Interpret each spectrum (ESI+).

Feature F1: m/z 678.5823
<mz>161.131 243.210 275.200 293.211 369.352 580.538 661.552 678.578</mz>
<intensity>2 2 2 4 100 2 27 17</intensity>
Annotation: Tentatively the lipid CE 18:4;O (C45H72O3, [M+NH4]+). Estimated probability 0.76. RT = 9.7 min.
Peak assignments: m/z 369.352 C27H45+; m/z 678.578 precursor

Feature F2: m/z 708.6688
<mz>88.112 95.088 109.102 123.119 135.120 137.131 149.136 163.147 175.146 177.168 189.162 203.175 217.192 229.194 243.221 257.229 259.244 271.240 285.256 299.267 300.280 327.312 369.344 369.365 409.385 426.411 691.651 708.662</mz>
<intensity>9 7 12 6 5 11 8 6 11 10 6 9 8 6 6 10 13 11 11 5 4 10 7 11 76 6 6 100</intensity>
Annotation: Likely formula C48H82O2 ([M+NH4]+, ion C48H86NO2+). A better scan would help confirm this. Estimated probability 0.71. RT = 10.1 min.
Candidates for C48H82O2 [M+NH4]+, with the chance of each: lanosteryl oleate, CCCCCCCCC=CCCCCCCCC(=O)OC1CCC2(C)C3=C(CCC2C1(C)C)C1(C)CCC(C(C)CCC=C(C)C)C1(C)CC3: 12%; CCCCCCCCC=CCCCCCCCC(=O)OC1CCC23CC24CCC2(C)C(C(C)CCC=C(C)C)CCC2(C)C4CCC3C1(C)C: 9%; CCCCCCCCC=CCCCCCCCCCC(=O)OC1CCC2(C)C(=CCC3C2CCC2(C)C(C(C)C=CC(C)C(C)C)CCC32)C1: 8%; none of these: 71%
Peak assignments: m/z 109.102 C8H13+; m/z 229.194 C17H25+; m/z 259.244 C19H31+; m/z 409.385 C30H49+; m/z 426.411 C30H52N+; m/z 708.662 precursor

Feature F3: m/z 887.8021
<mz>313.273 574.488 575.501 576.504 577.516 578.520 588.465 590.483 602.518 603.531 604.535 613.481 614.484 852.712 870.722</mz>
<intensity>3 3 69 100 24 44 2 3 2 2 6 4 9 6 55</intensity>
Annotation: Tentative composition C57H107O6+. Much of the strong signal is not assigned to this ion. RT = 9.7 min

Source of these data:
Organism or sample type: Homo sapiens
Sample: material: plasma; clinical group: scleroderma, low risk of PAH; treatment: rest; method: reversed-phase LC-MS, positive mode, QTOF
Dataset: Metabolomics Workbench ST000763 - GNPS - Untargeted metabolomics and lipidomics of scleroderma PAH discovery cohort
